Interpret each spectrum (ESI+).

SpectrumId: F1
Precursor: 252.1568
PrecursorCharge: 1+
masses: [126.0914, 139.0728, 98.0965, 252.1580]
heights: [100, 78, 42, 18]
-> Low-mass fragments fit 126.0914 C7H12NO+, 98.0965 C6H12N+. RT 2.5 min.

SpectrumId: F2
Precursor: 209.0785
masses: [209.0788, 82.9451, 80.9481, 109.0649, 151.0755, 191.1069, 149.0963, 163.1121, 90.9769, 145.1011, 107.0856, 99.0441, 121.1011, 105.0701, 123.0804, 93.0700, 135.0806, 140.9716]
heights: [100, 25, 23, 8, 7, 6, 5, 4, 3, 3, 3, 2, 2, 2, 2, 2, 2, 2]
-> Tentative composition C9H14NaO4+. This ion alone may not settle the call. RT 0.6 min.

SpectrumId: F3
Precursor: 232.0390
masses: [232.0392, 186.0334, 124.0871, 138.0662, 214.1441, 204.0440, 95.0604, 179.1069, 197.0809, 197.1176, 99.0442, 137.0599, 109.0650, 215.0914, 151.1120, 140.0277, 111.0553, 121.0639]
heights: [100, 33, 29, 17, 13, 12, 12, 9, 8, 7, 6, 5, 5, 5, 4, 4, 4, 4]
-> C7H10N3O4S+; most likely C7H9N3O4S as [M+H]+. No structure assigned. A better scan would help confirm this. RT 1.0 min.
Peak assignments: 95.0604: C5H7N2+; 99.0442: C5H7O2+; 111.0553: C5H7N2O+; 121.0639: C6H7N3+•; 124.0871: C6H10N3+; 138.0662: C6H8N3O+; 140.0277: C5H6N3S+; 186.0334: C6H8N3O2S+; 204.0440: C6H10N3O3S+; 232.0392: C7H10N3O4S+ precursor

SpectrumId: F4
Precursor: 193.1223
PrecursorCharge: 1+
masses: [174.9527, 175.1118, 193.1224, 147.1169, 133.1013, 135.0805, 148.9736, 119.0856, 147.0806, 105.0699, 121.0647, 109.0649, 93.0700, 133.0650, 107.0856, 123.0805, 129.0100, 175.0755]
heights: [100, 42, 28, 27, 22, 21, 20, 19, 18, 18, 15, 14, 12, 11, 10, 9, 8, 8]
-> Composition C12H17O2+; not identified further. RT 0.2 min.
Peak assignments: 93.0700: C7H9+; 105.0699: C8H9+; 107.0856: C8H11+; 109.0649: C7H9O+; 119.0856: C9H11+; 121.0647: C8H9O+; 133.0650: C9H9O+; 135.0805: C9H11O+; 147.0806: C10H11O+; 147.1169: C11H15+; 175.1118: C12H15O+; 193.1224: C12H17O2+ precursor

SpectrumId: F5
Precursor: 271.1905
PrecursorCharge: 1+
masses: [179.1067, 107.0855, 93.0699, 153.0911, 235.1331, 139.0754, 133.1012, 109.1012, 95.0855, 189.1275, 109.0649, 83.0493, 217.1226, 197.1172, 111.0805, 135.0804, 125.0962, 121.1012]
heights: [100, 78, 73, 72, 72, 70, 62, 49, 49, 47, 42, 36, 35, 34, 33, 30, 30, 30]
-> Composition C15H27O4+; not identified further. RT 4.7 min.
Peak assignments: 83.0493: C5H7O+; 93.0699: C7H9+; 95.0855: C7H11+; 107.0855: C8H11+; 109.0649: C7H9O+; 109.1012: C8H13+; 111.0805: C7H11O+; 125.0962: C8H13O+; 135.0804: C9H11O+; 139.0754: C8H11O2+; 153.0911: C9H13O2+; 189.1275: C13H17O+; 197.1172: C11H17O3+

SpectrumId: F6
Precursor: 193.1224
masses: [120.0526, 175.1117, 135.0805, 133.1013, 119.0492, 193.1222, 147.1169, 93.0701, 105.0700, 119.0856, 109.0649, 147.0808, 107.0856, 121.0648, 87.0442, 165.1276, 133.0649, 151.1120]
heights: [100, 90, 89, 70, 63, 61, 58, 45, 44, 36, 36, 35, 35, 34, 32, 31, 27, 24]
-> Composition C12H17O2+; not identified further. RT 1.6 min.
Peak assignments: 87.0442: C4H7O2+; 93.0701: C7H9+; 105.0700: C8H9+; 107.0856: C8H11+; 109.0649: C7H9O+; 119.0492: C8H7O+; 119.0856: C9H11+; 121.0648: C8H9O+; 133.0649: C9H9O+; 135.0805: C9H11O+; 147.0808: C10H11O+; 147.1169: C11H15+; 151.1120: C10H15O+; 165.1276: C11H17O+; 175.1117: C12H15O+; 193.1222: C12H17O2+ precursor

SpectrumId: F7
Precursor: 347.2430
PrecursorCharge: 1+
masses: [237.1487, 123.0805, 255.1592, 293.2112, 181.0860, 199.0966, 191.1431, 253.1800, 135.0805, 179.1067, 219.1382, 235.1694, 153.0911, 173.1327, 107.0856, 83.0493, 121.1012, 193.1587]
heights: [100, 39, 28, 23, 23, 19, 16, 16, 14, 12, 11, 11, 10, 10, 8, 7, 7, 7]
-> C18H35O6+; most likely C18H34O6 as [M+H]+. No structure assigned. Much of the strong signal is not assigned to this ion. RT 5.1 min.

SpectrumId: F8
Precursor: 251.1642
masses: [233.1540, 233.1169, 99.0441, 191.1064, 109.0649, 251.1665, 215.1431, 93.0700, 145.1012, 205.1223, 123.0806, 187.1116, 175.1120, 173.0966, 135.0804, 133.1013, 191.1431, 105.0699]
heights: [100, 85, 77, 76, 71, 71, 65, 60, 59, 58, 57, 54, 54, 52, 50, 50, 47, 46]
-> Neutral losses: H2O to 233.1540, 2 H2O to 215.1431, C2H6O to 205.1223, C2H4O2 to 191.1431. Low-mass fragments fit 145.1012 C11H13+, 135.0804 C9H11O+, 109.0649 C7H9O+, 105.0699 C8H9+, 99.0441 C5H7O2+, 93.0700 C7H9+. RT 0.4 min.

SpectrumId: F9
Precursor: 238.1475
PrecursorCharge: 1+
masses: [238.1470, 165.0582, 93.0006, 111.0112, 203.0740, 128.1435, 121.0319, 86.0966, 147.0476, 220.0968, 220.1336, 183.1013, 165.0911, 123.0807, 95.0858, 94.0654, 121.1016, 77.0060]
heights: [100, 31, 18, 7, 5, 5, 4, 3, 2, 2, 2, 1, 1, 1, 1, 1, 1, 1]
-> Reads as calcium adduct ion (CaC12H24NO+). RT 1.5 min.

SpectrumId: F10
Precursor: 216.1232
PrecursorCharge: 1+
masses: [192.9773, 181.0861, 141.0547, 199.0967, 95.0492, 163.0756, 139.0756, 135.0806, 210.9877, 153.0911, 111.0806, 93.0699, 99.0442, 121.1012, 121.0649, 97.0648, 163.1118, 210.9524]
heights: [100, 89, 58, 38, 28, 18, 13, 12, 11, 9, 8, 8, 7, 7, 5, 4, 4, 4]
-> C10H18NO4+; most likely C10H14O4 as [M+NH4]+. No structure assigned. RT 0.5 min.
Peak assignments: 93.0699: C7H9+; 95.0492: C6H7O+; 97.0648: C6H9O+; 99.0442: C5H7O2+; 111.0806: C7H11O+; 121.0649: C8H9O+; 135.0806: C9H11O+; 139.0756: C8H11O2+; 141.0547: C7H9O3+; 153.0911: C9H13O2+; 163.0756: C10H11O2+; 181.0861: C10H13O3+; 199.0967: C10H15O4+

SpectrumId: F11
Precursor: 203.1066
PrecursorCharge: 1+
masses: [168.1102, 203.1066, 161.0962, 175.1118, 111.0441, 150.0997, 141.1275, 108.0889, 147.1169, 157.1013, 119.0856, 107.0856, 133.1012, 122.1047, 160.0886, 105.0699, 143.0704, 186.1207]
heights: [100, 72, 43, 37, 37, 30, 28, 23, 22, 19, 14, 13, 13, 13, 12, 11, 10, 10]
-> Tentative composition C13H15O2+. RT 4.5 min.
Peak assignments: 105.0699: C8H9+; 107.0856: C8H11+; 111.0441: C6H7O2+; 119.0856: C9H11+; 147.1169: C11H15+; 157.1013: C12H13+; 160.0886: C11H12O+•; 161.0962: C11H13O+; 175.1118: C12H15O+; 203.1066: C13H15O2+ precursor

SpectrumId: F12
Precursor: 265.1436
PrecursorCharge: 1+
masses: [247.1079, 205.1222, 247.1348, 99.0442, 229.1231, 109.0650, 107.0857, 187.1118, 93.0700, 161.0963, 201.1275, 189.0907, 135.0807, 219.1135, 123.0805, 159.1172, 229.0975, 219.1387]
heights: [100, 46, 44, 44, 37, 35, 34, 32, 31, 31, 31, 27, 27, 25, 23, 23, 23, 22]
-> Composition C15H21O4+; not identified further. RT 2.5 min.
Peak assignments: 93.0700: C7H9+; 99.0442: C5H7O2+; 107.0857: C8H11+; 109.0650: C7H9O+; 135.0807: C9H11O+; 159.1172: C12H15+; 161.0963: C11H13O+; 187.1118: C13H15O+; 189.0907: C12H13O2+; 201.1275: C14H17O+; 205.1222: C13H17O2+; 219.1387: C14H19O2+; 229.1231: C15H17O2+

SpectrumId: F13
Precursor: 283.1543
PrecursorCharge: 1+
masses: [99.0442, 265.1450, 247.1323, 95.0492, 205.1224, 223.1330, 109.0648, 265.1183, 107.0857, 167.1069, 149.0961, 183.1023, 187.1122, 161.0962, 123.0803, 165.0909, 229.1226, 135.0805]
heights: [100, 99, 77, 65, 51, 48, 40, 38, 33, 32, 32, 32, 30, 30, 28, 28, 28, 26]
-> C15H23O5+; most likely C15H22O5 as [M+H]+. No structure assigned. RT 1.8 min.
Peak assignments: 95.0492: C6H7O+; 99.0442: C5H7O2+; 107.0857: C8H11+; 109.0648: C7H9O+; 135.0805: C9H11O+; 149.0961: C10H13O+; 161.0962: C11H13O+; 165.0909: C10H13O2+; 167.1069: C10H15O2+; 183.1023: C10H15O3+; 187.1122: C13H15O+; 205.1224: C13H17O2+; 223.1330: C13H19O3+; 229.1226: C15H17O2+; 247.1323: C15H19O3+
Candidates for C15H22O5 [M+H]+, with the chance of each: artemisinin, CC1CCC2C(C)C(=O)OC3OC4(C)CCC1C32OO4, p=0.15; CCC1C(=O)OC2OC3(C)CCC4CCCC1C42OO3, p=0.07; CC1COC2OC3(C)CCC4C(C)C(=O)CC1C24OO3, p=0.06; CC1CCC2CC(=O)OC3(C)OC4(C)CCC1C23OO4, p=0.06; CC12CC3OC4CCC(=O)OC4CC3OC1CCCO2, p=0.05; none of these, p=0.61

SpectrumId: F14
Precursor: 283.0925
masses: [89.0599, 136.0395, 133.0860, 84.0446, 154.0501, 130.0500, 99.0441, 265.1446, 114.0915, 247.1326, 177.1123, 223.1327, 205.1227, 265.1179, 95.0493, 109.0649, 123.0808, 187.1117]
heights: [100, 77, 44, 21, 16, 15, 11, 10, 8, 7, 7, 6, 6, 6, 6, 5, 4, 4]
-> C12H15N2O6+; most likely C12H14N2O6 as [M+H]+. No structure assigned. RT 2.7 min.
Peak assignments: 84.0446: C4H6NO+; 89.0599: C4H9O2+; 95.0493: C6H7O+; 99.0441: C5H7O2+; 109.0649: C7H9O+; 114.0915: C6H12NO+; 130.0500: C5H8NO3+; 136.0395: C7H6NO2+; 154.0501: C7H8NO3+

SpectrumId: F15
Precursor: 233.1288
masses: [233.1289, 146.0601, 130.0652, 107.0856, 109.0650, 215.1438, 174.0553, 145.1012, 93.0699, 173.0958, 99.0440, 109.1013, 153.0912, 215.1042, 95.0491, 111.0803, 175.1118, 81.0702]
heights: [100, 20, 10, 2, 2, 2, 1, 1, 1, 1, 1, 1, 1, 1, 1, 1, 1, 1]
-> Tentative composition C13H17N2O2+. RT 1.0 min.
Peak assignments: 81.0702: C6H9+; 93.0699: C7H9+; 95.0491: C6H7O+; 99.0440: C5H7O2+; 107.0856: C8H11+; 109.0650: C7H9O+; 109.1013: C8H13+; 111.0803: C7H11O+; 130.0652: C9H8N+; 145.1012: C11H13+; 146.0601: C9H8NO+; 153.0912: C9H13O2+; 173.0958: C12H13O+; 174.0553: C10H8NO2+; 175.1118: C12H15O+; 233.1289: C13H17N2O2+ precursor
Candidates for C13H16N2O2 [M+H]+, with the chance of each: 2-(4-methoxyphenyl)-2-morpholin-4-ylacetonitrile, COc1ccc(C(C#N)N2CCOCC2)cc1, p=0.15; none of these, p=0.85

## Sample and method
Source given for the study: environmental samples
Acquired on: Q Exactive
Study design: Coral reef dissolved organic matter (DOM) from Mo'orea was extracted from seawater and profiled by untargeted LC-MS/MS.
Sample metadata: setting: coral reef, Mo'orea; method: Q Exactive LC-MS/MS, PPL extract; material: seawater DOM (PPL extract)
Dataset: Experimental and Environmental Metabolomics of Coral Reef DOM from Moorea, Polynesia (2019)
